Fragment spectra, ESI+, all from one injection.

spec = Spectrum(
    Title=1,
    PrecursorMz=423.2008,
    peak_list=[(423.2039, 3, "precursor"), (421.2299, 3), (406.1996, 3), (405.1919, 30, "C22H29O7+ (loss of H2O)"), (388.1853, 4), (387.1781, 15, "C22H27O6+ (loss of 2 H2O)"), (356.1545, 4), (355.1530, 16, "C21H23O5+ (loss of CH8O3)"), (323.1419, 2), (251.1292, 3), (237.1148, 2), (206.0952, 2), (201.0854, 2), (193.0853, 19, "C11H13O3+"), (181.0842, 3), (179.0680, 4), (175.0755, 4), (168.0760, 6), (167.0699, 100, "C9H11O3+"), (163.0745, 11, "C10H11O2+"), (161.0599, 3), (131.0507, 2)]
)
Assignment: Tentatively 5,5'-Dimethoxysecoisolariciresinol, COc1cc(CC(CO)C(CO)Cc2cc(OC)c(O)c(OC)c2)cc(OC)c1O (C22H30O8, [M+H]+). Retention 3.0 min.
Structure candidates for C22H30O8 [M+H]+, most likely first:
- 5,5'-Dimethoxysecoisolariciresinol, COc1cc(CC(CO)C(CO)Cc2cc(OC)c(O)c(OC)c2)cc(OC)c1O (57%)
- something else (43%)

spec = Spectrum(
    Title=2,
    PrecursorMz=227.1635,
    peak_list=[(227.1623, 68, "precursor"), (210.1521, 5), (209.1946, 6), (209.1536, 100, "C13H21O2+ (loss of H2O)"), (209.1229, 7), (191.1777, 5), (191.1381, 6), (172.9687, 6), (167.1780, 7), (162.9193, 6), (161.9628, 5), (153.1253, 4), (151.1104, 12, "C10H15O+ (loss of C3H8O2)"), (133.1016, 13, "C10H13+ (loss of C3H10O3)"), (129.0908, 5, "C7H13O2+ (loss of C6H10O)"), (127.1109, 14, "C8H15O+"), (123.0785, 6), (109.0978, 9), (106.0730, 7), (101.0473, 7), (99.0478, 9), (83.0863, 9, "C6H11+")]
)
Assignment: Best ion formula, uncertain: C13H23O3+. Retention 3.0 min.
Structure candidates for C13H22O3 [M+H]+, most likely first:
- CCC(O)C#CCC1OC(C)(C)OC1CC (17%)
- CC(=O)CC12CCC(C)(COC1O)C2(C)C (8%)
- CC12CCC(O)C(C)(C)C13CCC(C2)OO3 (4%)
- Boscialin, CC(=O)C=CC1(O)C(C)CC(O)CC1(C)C (4%)
- something else (67%)

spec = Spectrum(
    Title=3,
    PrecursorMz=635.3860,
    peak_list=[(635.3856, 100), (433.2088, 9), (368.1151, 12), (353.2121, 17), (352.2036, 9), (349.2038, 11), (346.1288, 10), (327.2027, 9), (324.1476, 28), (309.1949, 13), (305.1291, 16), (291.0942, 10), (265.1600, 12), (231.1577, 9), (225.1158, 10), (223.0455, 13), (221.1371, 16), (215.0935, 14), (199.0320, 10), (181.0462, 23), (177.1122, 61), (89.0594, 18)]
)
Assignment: Ion formula C28H59O15+; adduct and structure open. This scan alone may not settle the call. Retention 2.9 min.

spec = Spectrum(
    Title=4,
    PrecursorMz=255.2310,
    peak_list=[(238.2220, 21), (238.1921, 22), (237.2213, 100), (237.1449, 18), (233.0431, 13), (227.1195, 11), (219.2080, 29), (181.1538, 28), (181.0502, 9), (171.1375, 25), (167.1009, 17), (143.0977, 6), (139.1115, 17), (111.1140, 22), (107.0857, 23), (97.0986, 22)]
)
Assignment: Ion C16H31O2+, likely [M+H]+ of C16H30O2; structure open. Retention 2.8 min.

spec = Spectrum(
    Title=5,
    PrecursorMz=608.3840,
    peak_list=[(608.3837, 100, "precursor"), (606.3314, 1), (605.3384, 2), (593.3554, 2), (592.3582, 12), (591.3569, 30, "C26H55O14+ (loss of NH3)"), (459.2822, 2), (397.2441, 2), (365.1385, 2), (363.1836, 2), (327.1938, 1, "C21H27O3+"), (309.1938, 2), (283.1762, 3, "C12H27O7+"), (267.1545, 5), (189.0769, 1, "C8H13O5+"), (178.1130, 2), (177.1129, 17, "C8H17O4+"), (175.0972, 2, "C8H15O4+"), (133.0865, 23, "C6H13O3+"), (131.0668, 3), (117.0983, 2), (89.0599, 8, "C4H9O2+")]
)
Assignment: Likely HO-PEG13-OH, OCCOCCOCCOCCOCCOCCOCCOCCOCCOCCOCCOCCOCCO (C26H54O14, [M+NH4]+). Retention 2.9 min.
Structure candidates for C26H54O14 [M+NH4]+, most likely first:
- HO-PEG13-OH, OCCOCCOCCOCCOCCOCCOCCOCCOCCOCCOCCOCCOCCO (82%)
- something else (18%)

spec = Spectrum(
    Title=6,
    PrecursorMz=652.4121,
    peak_list=[(652.4098, 100, "precursor"), (637.3760, 3), (636.3868, 10), (635.3834, 28, "C28H59O15+ (loss of NH3)"), (631.3599, 2), (503.2964, 2), (393.1865, 3), (353.1842, 3), (337.1021, 10), (327.1925, 3, "C21H27O3+"), (323.1503, 4, "C17H23O6+"), (309.1487, 4, "C20H21O3+"), (265.1622, 3, "C12H25O6+"), (221.1449, 4), (183.1228, 3), (181.0556, 2), (177.1115, 10, "C8H17O4+"), (175.0969, 4, "C8H15O4+"), (133.0859, 24, "C6H13O3+"), (131.0652, 4), (89.0595, 7, "C4H9O2+"), (87.0456, 2)]
)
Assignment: Likely HO-PEG14-OH, OCCOCCOCCOCCOCCOCCOCCOCCOCCOCCOCCOCCOCCOCCO (C28H58O15, [M+NH4]+). Retention 3.0 min.
Structure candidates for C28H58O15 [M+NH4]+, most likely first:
- HO-PEG14-OH, OCCOCCOCCOCCOCCOCCOCCOCCOCCOCCOCCOCCOCCOCCO (83%)
- something else (17%)

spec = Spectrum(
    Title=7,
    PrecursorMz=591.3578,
    peak_list=[(591.3552, 100, "precursor"), (576.2950, 5), (573.3301, 5), (547.3204, 6), (503.2973, 5), (427.1725, 5), (416.2515, 8), (365.1263, 7, "C11H25O13+"), (353.2231, 7), (327.1945, 6), (310.1882, 9), (309.1885, 8, "C14H29O7+"), (265.1733, 5), (255.1049, 5, "C9H19O8+"), (239.1486, 5, "C10H23O6+"), (219.1168, 5, "C17H15+"), (177.1124, 20, "C8H17O4+"), (140.0777, 6), (133.0852, 67, "C6H13O3+"), (132.0659, 6), (131.0675, 13), (89.0589, 18, "C4H9O2+")]
)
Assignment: Likely HO-PEG13-OH, OCCOCCOCCOCCOCCOCCOCCOCCOCCOCCOCCOCCOCCO (C26H54O14, [M+H]+). Retention 2.9 min.
Structure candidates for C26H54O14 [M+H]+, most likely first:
- HO-PEG13-OH, OCCOCCOCCOCCOCCOCCOCCOCCOCCOCCOCCOCCOCCO (83%)
- something else (17%)

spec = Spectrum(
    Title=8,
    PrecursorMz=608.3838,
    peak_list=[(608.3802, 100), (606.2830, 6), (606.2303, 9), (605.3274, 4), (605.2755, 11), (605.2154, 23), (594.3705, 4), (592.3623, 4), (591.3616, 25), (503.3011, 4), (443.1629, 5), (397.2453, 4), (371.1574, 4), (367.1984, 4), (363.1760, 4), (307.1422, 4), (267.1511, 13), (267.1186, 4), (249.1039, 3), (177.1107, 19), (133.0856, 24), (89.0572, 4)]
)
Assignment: Ion formula C26H58NO14+; adduct and structure open. This scan alone may not settle the call. Retention 2.9 min.

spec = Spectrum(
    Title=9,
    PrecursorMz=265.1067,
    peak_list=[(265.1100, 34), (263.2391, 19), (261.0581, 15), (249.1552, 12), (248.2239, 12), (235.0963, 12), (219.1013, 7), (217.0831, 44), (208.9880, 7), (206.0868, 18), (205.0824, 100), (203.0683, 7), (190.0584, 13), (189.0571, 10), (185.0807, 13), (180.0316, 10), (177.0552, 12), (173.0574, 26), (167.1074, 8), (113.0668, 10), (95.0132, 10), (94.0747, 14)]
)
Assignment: Best ion formula, uncertain: C14H17O5+. Some main peaks are unassigned, so the spectrum may be mixed. Retention 3.0 min.

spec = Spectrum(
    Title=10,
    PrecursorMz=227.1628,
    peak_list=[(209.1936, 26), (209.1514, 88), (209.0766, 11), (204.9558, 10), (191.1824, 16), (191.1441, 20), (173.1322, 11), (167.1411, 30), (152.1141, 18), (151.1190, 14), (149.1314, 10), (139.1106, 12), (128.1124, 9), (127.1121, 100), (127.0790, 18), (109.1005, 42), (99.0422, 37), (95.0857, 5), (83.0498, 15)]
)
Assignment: Precursor loses H2O to 209.1514, 3 H2O to 173.1322, C2H4O2 to 167.1411. By mass alone: 95.0857 C7H11+. Retention 2.9 min.

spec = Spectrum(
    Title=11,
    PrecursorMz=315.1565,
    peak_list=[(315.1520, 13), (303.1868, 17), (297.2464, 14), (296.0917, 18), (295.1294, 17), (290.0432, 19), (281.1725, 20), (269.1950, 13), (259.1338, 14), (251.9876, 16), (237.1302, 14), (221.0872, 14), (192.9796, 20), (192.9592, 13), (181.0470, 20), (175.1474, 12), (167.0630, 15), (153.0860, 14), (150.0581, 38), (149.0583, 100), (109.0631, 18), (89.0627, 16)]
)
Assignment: Best ion formula, uncertain: C19H23O4+. This scan alone may not settle the call. Some main peaks are unassigned, so the spectrum may be mixed. Retention 2.9 min.

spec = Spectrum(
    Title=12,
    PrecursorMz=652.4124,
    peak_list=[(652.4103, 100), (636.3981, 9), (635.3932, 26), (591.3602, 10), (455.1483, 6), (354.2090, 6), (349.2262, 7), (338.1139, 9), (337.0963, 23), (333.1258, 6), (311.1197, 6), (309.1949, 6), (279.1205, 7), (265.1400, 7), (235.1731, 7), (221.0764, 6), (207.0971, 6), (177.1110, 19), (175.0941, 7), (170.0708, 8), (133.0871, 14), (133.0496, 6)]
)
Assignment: Ion formula C28H62NO15+; adduct and structure open. This scan alone may not settle the call. Retention 2.9 min.

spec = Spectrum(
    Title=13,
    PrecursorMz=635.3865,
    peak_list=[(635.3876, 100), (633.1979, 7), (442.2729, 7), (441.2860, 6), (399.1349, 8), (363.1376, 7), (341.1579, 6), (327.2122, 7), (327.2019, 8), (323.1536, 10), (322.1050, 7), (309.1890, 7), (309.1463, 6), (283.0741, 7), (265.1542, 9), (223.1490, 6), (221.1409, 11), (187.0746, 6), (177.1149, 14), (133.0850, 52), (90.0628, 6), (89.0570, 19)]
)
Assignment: Tentatively HO-PEG14-OH, OCCOCCOCCOCCOCCOCCOCCOCCOCCOCCOCCOCCOCCOCCO (C28H58O15, [M+H]+). Retention 2.9 min.

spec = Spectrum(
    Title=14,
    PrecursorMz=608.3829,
    peak_list=[(608.3835, 100, "precursor"), (606.2892, 5), (605.2893, 5), (605.2131, 7), (592.3610, 18), (591.3608, 41, "C26H55O14+ (loss of NH3)"), (548.3337, 11), (547.3331, 43, "C24H51O13+ (loss of C2H7NO)"), (397.2468, 4), (371.2265, 4, "C16H35O9+"), (366.1638, 4), (298.1574, 7, "C22H20N+"), (283.1736, 6, "C12H27O7+"), (282.1373, 4), (277.1148, 5), (251.1293, 4), (181.0467, 5), (177.1136, 18), (133.0856, 31, "C6H13O3+"), (131.0697, 5, "C6H11O3+"), (107.0691, 9, "C4H11O3+"), (89.0586, 11, "C4H9O2+")]
)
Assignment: Best ion formula, uncertain: C26H58NO14+. Retention 2.8 min.

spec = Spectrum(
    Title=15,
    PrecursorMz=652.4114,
    peak_list=[(652.4069, 100, "precursor"), (649.3008, 10), (636.3906, 10), (635.3854, 35, "C28H59O15+ (loss of NH3)"), (591.3528, 30, "C26H55O14+ (loss of C2H7NO)"), (367.2073, 8), (338.1075, 11), (337.1017, 23), (335.1396, 10), (328.2056, 8, "C24H26N+"), (327.1973, 8), (280.1358, 7), (275.1318, 9), (269.1659, 7), (265.1639, 7, "C12H25O6+"), (235.1208, 8), (177.1115, 11, "C8H17O4+"), (177.0529, 12, "C10H9O3+"), (163.0726, 8), (139.0484, 9), (133.0844, 18, "C6H13O3+"), (90.0586, 10)]
)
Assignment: Best ion formula, uncertain: C28H62NO15+. Retention 2.9 min.

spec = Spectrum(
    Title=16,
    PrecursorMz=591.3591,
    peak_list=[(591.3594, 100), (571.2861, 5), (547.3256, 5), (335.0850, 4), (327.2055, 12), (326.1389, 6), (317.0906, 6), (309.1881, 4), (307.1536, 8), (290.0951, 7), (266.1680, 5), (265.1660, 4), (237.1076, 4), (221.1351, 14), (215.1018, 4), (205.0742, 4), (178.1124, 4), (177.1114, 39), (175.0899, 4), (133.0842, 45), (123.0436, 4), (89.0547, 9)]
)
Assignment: Best ion formula, uncertain: C26H55O14+. Retention 2.8 min.

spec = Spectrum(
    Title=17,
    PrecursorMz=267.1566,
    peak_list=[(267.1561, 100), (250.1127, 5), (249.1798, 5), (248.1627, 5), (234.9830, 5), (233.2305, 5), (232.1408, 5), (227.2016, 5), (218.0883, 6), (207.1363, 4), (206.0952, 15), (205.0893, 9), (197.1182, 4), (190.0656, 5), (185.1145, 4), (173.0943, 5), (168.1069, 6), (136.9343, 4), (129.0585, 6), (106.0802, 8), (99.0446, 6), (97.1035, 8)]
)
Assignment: Best ion formula, uncertain: C15H23O4+. This scan alone may not settle the call. Retention 3.0 min.

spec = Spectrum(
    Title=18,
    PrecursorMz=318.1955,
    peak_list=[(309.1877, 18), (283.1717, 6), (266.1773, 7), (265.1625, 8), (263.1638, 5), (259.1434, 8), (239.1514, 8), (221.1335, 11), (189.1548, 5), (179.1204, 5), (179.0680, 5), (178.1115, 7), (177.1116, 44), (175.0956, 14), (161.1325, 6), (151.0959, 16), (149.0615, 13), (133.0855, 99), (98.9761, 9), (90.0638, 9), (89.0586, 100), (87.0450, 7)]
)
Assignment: By mass alone: 161.1325 C12H17+, 89.0586 C4H9O2+, 87.0450 C4H7O2+. Retention 3.0 min.

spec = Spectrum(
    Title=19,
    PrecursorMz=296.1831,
    peak_list=[(283.1766, 17), (279.1390, 13), (277.2177, 13), (277.1448, 11), (257.2445, 16), (253.0894, 9), (239.1440, 16), (235.0746, 24), (224.1392, 10), (221.1339, 18), (211.0797, 10), (210.0730, 9), (178.1175, 22), (177.1120, 97), (166.0855, 10, "C9H12NO2+"), (137.0953, 9, "C9H13O+"), (134.0839, 9), (133.0854, 52), (133.0522, 10), (121.1001, 10, "C9H13+"), (115.0703, 11), (89.0593, 100)]
)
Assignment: Best ion formula, uncertain: C16H26NO4+. This scan alone may not settle the call. Retention 2.9 min.

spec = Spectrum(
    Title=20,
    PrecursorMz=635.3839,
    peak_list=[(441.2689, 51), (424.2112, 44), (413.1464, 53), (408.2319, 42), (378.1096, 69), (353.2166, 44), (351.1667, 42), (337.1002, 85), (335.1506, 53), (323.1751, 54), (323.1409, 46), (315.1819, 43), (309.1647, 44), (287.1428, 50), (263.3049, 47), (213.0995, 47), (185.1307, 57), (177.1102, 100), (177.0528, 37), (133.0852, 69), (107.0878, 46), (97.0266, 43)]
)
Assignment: Best ion formula, uncertain: C28H59O15+. Some main peaks are unassigned, so the spectrum may be mixed. Retention 3.0 min.

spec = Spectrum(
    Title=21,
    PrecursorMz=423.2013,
    peak_list=[(423.2059, 8), (421.2311, 11), (421.1826, 6), (405.1867, 34), (387.1856, 33), (355.1554, 13, "C21H23O5+ (loss of CH8O3)"), (263.1112, 6, "C11H19O7+"), (251.1267, 7, "C14H19O4+"), (237.1106, 8, "C13H17O4+"), (233.1168, 12, "C14H17O3+"), (219.1027, 6, "C13H15O3+"), (217.0995, 6, "C17H13+"), (205.0873, 6, "C12H13O3+"), (193.0890, 7), (187.0660, 8), (182.0923, 7), (181.0865, 9, "C10H13O3+"), (173.0607, 7, "C11H9O2+"), (168.0712, 18), (167.0701, 100, "C9H11O3+"), (163.0736, 24), (161.0592, 8, "C10H9O2+")]
)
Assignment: Tentatively 5,5'-Dimethoxysecoisolariciresinol, COc1cc(CC(CO)C(CO)Cc2cc(OC)c(O)c(OC)c2)cc(OC)c1O (C22H30O8, [M+H]+). Retention 3.0 min.
Structure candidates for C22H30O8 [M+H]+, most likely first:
- 5,5'-Dimethoxysecoisolariciresinol, COc1cc(CC(CO)C(CO)Cc2cc(OC)c(O)c(OC)c2)cc(OC)c1O (54%)
- something else (46%)

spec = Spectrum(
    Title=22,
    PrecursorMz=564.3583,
    peak_list=[(564.3555, 100, "precursor"), (562.3093, 5), (561.3107, 3), (549.3466, 5), (548.3356, 13), (547.3298, 42, "C24H51O13+ (loss of NH3)"), (503.3147, 2), (365.1485, 2), (309.1820, 3, "C21H25O2+"), (279.1378, 4, "C19H19O2+"), (265.1619, 2), (247.1272, 2), (239.1533, 2), (235.1139, 2), (221.1371, 5, "C10H21O5+"), (179.1200, 2), (177.1105, 17, "C8H17O4+"), (159.1026, 2, "C8H15O3+"), (133.0841, 18), (117.0903, 2, "C6H13O2+"), (103.0352, 4), (89.0618, 9)]
)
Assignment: Likely dodecaethylene glycol, OCCOCCOCCOCCOCCOCCOCCOCCOCCOCCOCCOCCO (C24H50O13, [M+NH4]+). This scan alone may not settle the call. Retention 2.9 min.
Structure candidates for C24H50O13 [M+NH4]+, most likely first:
- dodecaethylene glycol, OCCOCCOCCOCCOCCOCCOCCOCCOCCOCCOCCOCCO (80%)
- something else (20%)

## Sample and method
Organism: Homo sapiens
MS platform: maXis
Preparation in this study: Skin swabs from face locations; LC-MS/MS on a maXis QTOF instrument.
This injection: time: day 1, 8 hours after first use; treatment: Colgate facial cleanser; material: facial skin swab
Data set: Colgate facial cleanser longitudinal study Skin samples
